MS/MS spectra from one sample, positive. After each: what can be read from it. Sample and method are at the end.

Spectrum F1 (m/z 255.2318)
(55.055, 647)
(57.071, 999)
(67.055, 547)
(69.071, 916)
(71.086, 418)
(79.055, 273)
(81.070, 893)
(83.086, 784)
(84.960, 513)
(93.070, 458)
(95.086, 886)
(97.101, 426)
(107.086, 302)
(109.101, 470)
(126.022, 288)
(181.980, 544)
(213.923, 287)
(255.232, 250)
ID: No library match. No formula scored well. Small ions: 109.101 C8H13+, 97.101 C7H13+, 95.086 C7H11+, 83.086 C6H11+, 81.070 C6H9+, 71.086 C5H11+, 69.071 C5H9+, 67.055 C5H7+, 57.071 C4H9+, 55.055 C4H7+. Elutes at 50 s.

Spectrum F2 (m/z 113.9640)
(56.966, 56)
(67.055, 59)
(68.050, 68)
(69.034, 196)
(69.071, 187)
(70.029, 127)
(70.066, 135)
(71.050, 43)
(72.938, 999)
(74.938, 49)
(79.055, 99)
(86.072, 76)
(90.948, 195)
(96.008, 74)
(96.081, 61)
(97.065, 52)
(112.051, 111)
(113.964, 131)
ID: Probably not a sample metabolite as such: iron adduct ion, FeC2H4NO+. A better scan would help confirm this. Confidence 0.95. Elutes at 52 s.

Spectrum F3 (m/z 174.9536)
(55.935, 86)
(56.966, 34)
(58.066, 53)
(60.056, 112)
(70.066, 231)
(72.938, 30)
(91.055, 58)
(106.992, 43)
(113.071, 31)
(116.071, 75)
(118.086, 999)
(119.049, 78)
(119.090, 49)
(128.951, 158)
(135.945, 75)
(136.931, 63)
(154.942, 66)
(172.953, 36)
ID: Reads as inorganic or metal-containing ion. A better scan would help confirm this. Confidence 0.78. Elutes at 50 s.

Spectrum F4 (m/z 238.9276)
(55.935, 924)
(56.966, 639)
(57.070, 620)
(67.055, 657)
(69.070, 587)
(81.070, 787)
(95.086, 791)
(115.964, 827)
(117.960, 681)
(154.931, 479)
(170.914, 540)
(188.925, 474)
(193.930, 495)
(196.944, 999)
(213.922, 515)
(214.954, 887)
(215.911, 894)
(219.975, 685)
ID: Reads as inorganic or metal-containing ion. Confidence 0.80. Elutes at 51 s.

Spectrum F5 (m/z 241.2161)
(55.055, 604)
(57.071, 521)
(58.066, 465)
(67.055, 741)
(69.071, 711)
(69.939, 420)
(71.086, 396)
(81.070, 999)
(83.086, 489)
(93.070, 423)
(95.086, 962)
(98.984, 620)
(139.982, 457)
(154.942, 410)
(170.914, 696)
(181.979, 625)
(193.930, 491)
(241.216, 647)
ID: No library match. No formula scored well. Small ions: 95.086 C7H11+, 83.086 C6H11+, 81.070 C6H9+, 71.086 C5H11+, 69.071 C5H9+, 67.055 C5H7+, 57.071 C4H9+, 55.055 C4H7+. Elutes at 52 s.

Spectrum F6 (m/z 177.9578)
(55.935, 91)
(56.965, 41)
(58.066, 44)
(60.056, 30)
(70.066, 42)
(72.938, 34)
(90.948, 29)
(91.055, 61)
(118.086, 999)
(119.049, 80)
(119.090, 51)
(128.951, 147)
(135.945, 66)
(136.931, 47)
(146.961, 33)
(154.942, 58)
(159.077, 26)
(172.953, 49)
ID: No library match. No formula scored well. Elutes at 52 s.

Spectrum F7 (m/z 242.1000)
(55.055, 210) = C4H7+
(55.935, 156)
(57.071, 195) = C4H9+
(58.066, 170) = C3H8N+
(67.055, 210) = C5H7+
(69.070, 190) = C5H9+
(72.938, 146)
(79.055, 162) = C6H7+
(81.070, 267) = C6H9+
(83.086, 170) = C6H11+
(85.029, 245) = C4H5O2+
(95.086, 291) = C7H11+
(98.984, 291)
(109.102, 154) = C8H13+
(112.051, 999)
(139.982, 192)
(181.979, 267)
(242.100, 657) = precursor
ID: Ion formula probably C9H17NNaO5+. A better scan would help confirm this. Confidence 0.66. Elutes at 52 s.
Structure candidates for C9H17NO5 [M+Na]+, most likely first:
pantothenic acid, CC(C)(CO)C(O)C(=O)NCCC(=O)O, p=0.15
none of these, p=0.85

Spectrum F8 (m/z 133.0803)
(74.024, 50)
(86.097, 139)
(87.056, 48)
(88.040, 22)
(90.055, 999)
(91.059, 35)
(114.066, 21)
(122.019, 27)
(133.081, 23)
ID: Likely Creatine, CN(CC(=O)O)C(=N)N (C4H9N3O2, [M+H]+). Class: Carboxylic acids and derivatives. The selected precursor is its M+1 isotope peak. Confidence 0.78. Elutes at 50 s.

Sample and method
Source: Mus musculus
Instrument: Q Exactive
Preparation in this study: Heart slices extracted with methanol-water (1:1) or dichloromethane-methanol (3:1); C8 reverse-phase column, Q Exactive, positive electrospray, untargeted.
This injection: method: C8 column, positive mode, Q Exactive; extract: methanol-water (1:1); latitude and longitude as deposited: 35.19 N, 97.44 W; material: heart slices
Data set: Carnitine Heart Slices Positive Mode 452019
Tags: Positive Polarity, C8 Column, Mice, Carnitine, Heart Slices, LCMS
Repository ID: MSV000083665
